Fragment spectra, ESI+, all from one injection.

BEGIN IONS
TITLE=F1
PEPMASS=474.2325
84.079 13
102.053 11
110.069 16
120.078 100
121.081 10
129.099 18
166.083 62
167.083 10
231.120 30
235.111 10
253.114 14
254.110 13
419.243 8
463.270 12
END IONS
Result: By mass alone: 102.053 C4H8NO2+, 84.079 C5H10N+. No confident formula. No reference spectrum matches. tR 2.6 min.

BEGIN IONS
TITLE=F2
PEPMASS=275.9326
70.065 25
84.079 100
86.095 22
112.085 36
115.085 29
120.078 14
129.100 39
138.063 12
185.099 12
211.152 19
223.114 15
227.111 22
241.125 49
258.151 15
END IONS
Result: By mass alone: 70.065 C4H8N+. Possible markers: 70.065 (proline immonium). No confident formula. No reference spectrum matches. tR 2.6 min.

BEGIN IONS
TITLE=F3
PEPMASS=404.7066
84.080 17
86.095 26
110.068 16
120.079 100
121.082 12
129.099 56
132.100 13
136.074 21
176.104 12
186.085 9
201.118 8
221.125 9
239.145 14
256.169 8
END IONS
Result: By mass alone: 86.095 C5H12N+, 84.080 C5H10N+. Possible markers: 86.095 (leucine or isoleucine immonium), 84.080 (lysine or pipecolate immonium). No confident formula. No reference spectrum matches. tR 2.6 min.

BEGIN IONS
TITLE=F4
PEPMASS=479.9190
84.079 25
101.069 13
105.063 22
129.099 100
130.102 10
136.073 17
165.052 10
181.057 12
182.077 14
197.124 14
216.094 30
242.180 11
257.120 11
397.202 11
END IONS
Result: By mass alone: 101.069 C4H9N2O+, 84.079 C5H10N+. Possible markers: 84.079 (lysine or pipecolate immonium). No confident formula. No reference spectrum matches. tR 2.6 min.

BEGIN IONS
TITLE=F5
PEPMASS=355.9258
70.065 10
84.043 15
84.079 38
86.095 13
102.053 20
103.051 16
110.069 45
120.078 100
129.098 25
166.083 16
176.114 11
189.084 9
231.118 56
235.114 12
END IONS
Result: By mass alone: 102.053 C4H8NO2+, 86.095 C5H12N+, 84.079 C5H10N+. Possible markers: 84.079 (lysine or pipecolate immonium). No confident formula. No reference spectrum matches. tR 2.6 min.

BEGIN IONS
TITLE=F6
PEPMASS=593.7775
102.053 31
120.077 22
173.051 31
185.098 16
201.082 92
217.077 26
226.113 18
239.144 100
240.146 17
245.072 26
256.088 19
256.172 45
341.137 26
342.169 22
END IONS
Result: By mass alone: 102.053 C4H8NO2+. No confident formula. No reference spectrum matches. tR 2.6 min.

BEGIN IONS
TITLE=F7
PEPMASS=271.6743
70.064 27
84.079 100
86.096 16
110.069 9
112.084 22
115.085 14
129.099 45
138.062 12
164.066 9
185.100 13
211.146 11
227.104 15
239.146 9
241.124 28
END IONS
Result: By mass alone: 70.064 C4H8N+. Possible markers: 70.064 (proline immonium). No confident formula. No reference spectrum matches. tR 2.7 min.

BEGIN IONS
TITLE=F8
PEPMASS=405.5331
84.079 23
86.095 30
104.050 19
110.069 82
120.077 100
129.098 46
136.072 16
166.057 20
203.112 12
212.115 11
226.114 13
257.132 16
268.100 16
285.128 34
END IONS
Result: By mass alone: 104.050 C7H6N+, 86.095 C5H12N+, 84.079 C5H10N+. Possible markers: 86.095 (leucine or isoleucine immonium), 84.079 (lysine or pipecolate immonium). No confident formula. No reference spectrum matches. tR 2.7 min.

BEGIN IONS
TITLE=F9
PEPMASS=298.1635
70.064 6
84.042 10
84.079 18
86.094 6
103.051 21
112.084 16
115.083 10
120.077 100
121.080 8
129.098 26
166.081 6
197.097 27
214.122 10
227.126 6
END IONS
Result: By mass alone: 84.079 C5H10N+, 70.064 C4H8N+. Possible markers: 84.079 (lysine or pipecolate immonium). Candidate ion formulas, none certain: C15H24NO5+ (score 0.21, explains 36%). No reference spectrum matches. tR 2.7 min.

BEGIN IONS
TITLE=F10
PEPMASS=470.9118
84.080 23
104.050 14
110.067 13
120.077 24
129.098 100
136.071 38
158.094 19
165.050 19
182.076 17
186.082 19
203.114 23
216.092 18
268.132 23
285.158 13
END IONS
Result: By mass alone: 84.080 C5H10N+. Possible markers: 84.080 (lysine or pipecolate immonium). No confident formula. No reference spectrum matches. tR 2.7 min.

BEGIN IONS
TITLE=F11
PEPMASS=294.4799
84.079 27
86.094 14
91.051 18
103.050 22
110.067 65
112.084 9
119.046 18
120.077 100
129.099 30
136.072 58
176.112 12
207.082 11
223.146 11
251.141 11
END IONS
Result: By mass alone: 84.079 C5H10N+. Possible markers: 84.079 (lysine or pipecolate immonium). No confident formula. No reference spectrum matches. tR 2.7 min.

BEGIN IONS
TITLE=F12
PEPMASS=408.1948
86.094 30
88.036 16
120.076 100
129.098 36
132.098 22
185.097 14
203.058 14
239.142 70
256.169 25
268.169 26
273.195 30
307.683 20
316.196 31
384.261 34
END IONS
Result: No confident formula. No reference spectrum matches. tR 2.8 min.

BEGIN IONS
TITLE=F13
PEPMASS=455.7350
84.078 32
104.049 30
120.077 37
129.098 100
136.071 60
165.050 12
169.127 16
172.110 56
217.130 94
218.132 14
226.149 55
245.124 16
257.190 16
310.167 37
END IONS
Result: By mass alone: 172.110 C12H14N+, 104.049 C7H6N+. No confident formula. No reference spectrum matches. tR 2.8 min.

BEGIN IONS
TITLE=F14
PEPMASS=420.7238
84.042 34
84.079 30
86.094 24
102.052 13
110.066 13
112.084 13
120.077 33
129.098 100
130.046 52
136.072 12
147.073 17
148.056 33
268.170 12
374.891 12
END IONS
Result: By mass alone: 84.079 C5H10N+. Possible markers: 84.079 (lysine or pipecolate immonium). No confident formula. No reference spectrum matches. tR 2.8 min.

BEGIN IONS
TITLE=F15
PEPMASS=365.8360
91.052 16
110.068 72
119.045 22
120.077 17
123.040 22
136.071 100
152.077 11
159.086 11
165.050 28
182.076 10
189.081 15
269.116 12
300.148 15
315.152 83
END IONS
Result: No confident formula. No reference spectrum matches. tR 2.8 min.

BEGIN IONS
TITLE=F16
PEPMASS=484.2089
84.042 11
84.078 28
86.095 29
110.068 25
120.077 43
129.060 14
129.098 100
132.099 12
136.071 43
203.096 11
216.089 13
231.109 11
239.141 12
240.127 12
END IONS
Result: By mass alone: 86.095 C5H12N+. Possible markers: 86.095 (leucine or isoleucine immonium). No confident formula. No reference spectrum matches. tR 2.9 min.

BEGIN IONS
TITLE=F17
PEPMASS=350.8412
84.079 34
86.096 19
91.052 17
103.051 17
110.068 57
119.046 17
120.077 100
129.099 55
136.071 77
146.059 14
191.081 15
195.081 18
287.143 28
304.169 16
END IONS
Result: By mass alone: 86.096 C5H12N+, 84.079 C5H10N+. Possible markers: 86.096 (leucine or isoleucine immonium), 84.079 (lysine or pipecolate immonium). No confident formula. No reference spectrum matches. tR 2.9 min.

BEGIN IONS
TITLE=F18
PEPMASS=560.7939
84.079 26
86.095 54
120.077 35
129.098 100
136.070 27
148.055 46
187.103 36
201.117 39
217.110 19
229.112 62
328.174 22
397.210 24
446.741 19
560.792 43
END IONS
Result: By mass alone: 86.095 C5H12N+, 84.079 C5H10N+. Possible markers: 86.095 (leucine or isoleucine immonium), 84.079 (lysine or pipecolate immonium). No confident formula. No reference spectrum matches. tR 2.9 min.

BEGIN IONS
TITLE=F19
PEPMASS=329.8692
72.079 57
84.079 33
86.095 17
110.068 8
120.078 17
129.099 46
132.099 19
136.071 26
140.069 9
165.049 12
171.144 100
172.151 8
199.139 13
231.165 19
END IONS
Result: By mass alone: 86.095 C5H12N+, 84.079 C5H10N+, 72.079 C4H10N+. Possible markers: 86.095 (leucine or isoleucine immonium), 84.079 (lysine or pipecolate immonium). No confident formula. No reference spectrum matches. tR 2.9 min.

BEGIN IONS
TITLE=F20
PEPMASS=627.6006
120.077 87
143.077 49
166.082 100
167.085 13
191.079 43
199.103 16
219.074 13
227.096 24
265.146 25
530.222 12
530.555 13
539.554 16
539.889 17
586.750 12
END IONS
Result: No confident formula. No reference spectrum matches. tR 2.9 min.

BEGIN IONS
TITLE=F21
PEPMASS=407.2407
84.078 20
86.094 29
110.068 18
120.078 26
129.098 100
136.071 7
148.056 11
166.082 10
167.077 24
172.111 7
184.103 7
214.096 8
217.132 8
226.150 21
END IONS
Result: By mass alone: 172.111 C12H14N+, 86.094 C5H12N+. Possible markers: 86.094 (leucine or isoleucine immonium). No confident formula. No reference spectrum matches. tR 3.0 min.

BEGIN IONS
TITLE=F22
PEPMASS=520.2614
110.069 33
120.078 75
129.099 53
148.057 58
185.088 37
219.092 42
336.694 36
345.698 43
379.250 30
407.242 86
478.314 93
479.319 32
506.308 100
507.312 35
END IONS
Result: No confident formula. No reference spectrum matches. tR 3.0 min.

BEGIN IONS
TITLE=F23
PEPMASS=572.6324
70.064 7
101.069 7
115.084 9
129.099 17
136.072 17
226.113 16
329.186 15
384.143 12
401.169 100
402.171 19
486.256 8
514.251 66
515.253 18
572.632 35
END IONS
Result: By mass alone: 101.069 C4H9N2O+, 70.064 C4H8N+. No confident formula. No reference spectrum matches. tR 3.0 min.

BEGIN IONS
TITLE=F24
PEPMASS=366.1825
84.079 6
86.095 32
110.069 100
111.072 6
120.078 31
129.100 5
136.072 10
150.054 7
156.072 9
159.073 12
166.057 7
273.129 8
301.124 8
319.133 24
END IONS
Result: By mass alone: 86.095 C5H12N+, 84.079 C5H10N+. Possible markers: 86.095 (leucine or isoleucine immonium). No confident formula. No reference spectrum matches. tR 3.0 min.

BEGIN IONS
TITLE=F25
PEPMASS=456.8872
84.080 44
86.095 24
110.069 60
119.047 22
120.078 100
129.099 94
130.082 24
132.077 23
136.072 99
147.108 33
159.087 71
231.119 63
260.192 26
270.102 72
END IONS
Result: By mass alone: 86.095 C5H12N+, 84.080 C5H10N+. Possible markers: 86.095 (leucine or isoleucine immonium), 84.080 (lysine or pipecolate immonium). No confident formula. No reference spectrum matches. tR 3.0 min.

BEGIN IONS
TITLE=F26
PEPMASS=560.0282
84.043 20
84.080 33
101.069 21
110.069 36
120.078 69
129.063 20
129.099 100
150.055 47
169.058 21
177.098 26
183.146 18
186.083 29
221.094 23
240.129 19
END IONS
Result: By mass alone: 101.069 C4H9N2O+, 84.080 C5H10N+. Possible markers: 84.080 (lysine or pipecolate immonium). No confident formula. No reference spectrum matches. tR 3.0 min.

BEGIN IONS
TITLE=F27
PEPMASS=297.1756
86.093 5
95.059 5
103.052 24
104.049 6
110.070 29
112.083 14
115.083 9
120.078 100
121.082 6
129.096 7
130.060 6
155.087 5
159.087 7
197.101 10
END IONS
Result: By mass alone: 104.049 C7H6N+. No confident formula. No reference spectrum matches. tR 3.0 min.

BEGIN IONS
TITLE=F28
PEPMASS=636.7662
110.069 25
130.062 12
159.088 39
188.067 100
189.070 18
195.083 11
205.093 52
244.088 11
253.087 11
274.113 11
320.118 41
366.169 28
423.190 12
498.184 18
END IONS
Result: No confident formula. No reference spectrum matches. tR 3.1 min.

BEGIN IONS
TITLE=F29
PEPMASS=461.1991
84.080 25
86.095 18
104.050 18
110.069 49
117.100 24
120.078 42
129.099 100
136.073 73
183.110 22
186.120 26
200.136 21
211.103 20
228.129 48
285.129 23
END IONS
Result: By mass alone: 117.100 C5H13N2O+, 86.095 C5H12N+, 84.080 C5H10N+. Possible markers: 86.095 (leucine or isoleucine immonium), 84.080 (lysine or pipecolate immonium). No confident formula. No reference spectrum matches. tR 3.1 min.

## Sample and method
Source: Mus musculus
Acquired on: impact
Method: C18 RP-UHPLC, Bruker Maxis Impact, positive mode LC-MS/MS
